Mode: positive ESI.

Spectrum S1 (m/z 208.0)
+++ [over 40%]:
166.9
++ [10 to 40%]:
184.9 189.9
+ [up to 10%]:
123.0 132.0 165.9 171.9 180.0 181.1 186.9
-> Likely inorganic or metal-containing ion. tR 0.2 min.

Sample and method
Source given for the study: sea water
Instrument: TSQ Vantage (Thermo Scientific)
Material: surface seawater
Setting: coastal bay, surface water
Method: reverse phase LC, TSQ Vantage SRM, ESI
Study: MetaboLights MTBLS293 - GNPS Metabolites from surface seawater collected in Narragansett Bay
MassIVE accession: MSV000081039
